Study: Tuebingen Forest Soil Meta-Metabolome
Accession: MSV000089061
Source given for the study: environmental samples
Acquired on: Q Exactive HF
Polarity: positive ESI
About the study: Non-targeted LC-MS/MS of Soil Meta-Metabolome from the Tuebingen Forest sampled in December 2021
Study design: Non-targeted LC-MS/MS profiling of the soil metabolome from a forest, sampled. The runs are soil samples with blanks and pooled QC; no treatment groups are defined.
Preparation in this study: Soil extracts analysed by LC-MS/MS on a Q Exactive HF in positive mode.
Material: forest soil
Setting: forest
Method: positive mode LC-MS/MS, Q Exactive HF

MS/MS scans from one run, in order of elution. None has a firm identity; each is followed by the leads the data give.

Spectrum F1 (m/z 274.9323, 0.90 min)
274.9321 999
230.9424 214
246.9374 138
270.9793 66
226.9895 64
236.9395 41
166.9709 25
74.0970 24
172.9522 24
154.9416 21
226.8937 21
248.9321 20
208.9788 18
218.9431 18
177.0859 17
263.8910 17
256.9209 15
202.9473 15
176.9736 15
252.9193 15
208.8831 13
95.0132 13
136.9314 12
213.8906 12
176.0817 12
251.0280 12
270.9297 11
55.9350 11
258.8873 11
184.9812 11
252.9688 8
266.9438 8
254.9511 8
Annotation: Reads as inorganic or metal-containing ion.

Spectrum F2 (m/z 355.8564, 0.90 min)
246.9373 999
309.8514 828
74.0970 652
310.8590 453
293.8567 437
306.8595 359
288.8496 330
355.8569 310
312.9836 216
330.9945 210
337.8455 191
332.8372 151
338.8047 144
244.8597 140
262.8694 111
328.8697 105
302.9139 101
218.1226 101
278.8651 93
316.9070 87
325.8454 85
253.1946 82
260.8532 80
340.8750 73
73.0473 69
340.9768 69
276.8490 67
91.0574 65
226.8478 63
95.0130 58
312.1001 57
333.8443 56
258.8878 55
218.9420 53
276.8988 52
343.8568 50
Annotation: Reads as inorganic or metal-containing ion.

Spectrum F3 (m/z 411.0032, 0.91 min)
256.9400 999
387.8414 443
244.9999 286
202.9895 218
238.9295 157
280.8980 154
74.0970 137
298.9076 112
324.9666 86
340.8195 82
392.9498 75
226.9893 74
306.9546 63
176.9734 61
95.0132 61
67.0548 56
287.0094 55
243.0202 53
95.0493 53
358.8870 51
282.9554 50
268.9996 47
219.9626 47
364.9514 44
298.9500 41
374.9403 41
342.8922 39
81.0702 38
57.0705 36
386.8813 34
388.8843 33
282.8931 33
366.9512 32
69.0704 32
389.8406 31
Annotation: Reads as inorganic or metal-containing ion.

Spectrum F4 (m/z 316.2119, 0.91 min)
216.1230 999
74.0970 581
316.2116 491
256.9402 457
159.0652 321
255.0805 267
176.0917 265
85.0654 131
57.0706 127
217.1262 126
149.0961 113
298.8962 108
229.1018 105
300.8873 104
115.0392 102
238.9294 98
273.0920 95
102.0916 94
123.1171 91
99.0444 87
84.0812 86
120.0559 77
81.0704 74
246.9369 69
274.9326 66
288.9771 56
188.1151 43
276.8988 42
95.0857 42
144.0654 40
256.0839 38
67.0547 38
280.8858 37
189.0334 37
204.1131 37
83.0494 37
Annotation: [M+H]+ of C16H29NO5; best candidate, uncertain: COC(=O)CCC(=O)OCCN1C(C)(C)CC(O)CC1(C)C.
Peak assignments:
  57.0706 = C4H9+
  74.0970 = C4H12N+
  81.0704 = C6H9+
  84.0812 = C5H10N+
  85.0654 = C5H9O+
  95.0857 = C7H11+
  99.0444 = C5H7O2+
  102.0916 = C5H12NO+
  115.0392 = C5H7O3+
  123.1171 = C9H15+
  144.0654 = C6H10NO3+
  149.0961 = C10H13O+
  159.0652 = C7H11O4+
  176.0917 = C7H14NO4+
  216.1230 = C10H18NO4+
  316.2116 = precursor
Ranked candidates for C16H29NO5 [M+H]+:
  COC(=O)CCC(=O)OCCN1C(C)(C)CC(O)CC1(C)C: 0.53
  C=C(CC(=O)OC)OOCCN1C(C)(C)CC(O)CC1(C)C: 0.07
  something else: 0.40

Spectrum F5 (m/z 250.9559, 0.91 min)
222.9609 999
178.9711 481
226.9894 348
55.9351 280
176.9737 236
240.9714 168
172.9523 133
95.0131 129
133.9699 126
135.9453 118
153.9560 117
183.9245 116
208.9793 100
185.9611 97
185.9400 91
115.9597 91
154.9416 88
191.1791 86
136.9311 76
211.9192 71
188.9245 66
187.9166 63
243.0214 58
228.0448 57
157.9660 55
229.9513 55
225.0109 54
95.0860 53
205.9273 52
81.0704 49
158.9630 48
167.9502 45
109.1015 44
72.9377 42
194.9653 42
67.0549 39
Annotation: Reads as inorganic or metal-containing ion.

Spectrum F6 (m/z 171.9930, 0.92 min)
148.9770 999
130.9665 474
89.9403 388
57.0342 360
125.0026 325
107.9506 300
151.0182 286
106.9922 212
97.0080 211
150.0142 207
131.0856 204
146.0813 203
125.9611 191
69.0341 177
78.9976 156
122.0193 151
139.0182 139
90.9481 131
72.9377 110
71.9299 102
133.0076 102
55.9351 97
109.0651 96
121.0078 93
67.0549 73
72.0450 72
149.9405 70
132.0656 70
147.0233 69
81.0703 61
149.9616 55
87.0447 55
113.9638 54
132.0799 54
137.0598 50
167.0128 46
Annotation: Likely iron adduct ion: FeC4H8N2O2+. A better scan would help confirm this.

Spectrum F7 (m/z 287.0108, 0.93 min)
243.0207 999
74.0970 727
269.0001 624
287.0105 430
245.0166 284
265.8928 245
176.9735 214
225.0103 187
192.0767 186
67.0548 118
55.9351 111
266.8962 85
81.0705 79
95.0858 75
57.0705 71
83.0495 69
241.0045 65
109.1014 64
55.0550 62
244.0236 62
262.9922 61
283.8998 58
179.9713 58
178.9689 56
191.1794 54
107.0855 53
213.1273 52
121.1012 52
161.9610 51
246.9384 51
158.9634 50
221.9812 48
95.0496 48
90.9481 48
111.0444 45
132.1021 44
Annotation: Mass differences fit H2O to 269.0001, CO2 to 243.0207. Small ions: 83.0495 C5H7O+, 74.0970 C4H12N+, 67.0548 C5H7+. Formula: undetermined. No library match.

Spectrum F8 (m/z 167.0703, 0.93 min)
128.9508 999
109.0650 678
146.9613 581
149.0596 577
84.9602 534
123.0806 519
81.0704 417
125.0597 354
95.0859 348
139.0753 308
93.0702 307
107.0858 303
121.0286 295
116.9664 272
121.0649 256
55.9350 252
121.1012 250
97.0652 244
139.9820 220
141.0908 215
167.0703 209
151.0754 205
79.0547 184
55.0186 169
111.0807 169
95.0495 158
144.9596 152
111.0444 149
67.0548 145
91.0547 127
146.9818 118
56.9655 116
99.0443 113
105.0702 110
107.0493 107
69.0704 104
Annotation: C9H11O3+; most likely C9H10O3 as [M+H]+. No structure assigned.
Peak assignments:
  55.0186 = C3H3O+
  67.0548 = C5H7+
  69.0704 = C5H9+
  79.0547 = C6H7+
  81.0704 = C6H9+
  91.0547 = C7H7+
  93.0702 = C7H9+
  95.0495 = C6H7O+
  95.0859 = C7H11+
  97.0652 = C6H9O+
  99.0443 = C5H7O2+
  105.0702 = C8H9+
  107.0493 = C7H7O+
  109.0650 = C7H9O+
  111.0444 = C6H7O2+
  111.0807 = C7H11O+
  121.0286 = C7H5O2+
  121.0649 = C8H9O+
  123.0806 = C8H11O+
  125.0597 = C7H9O2+
  139.0753 = C8H11O2+
  149.0596 = C9H9O2+
  167.0703 = precursor
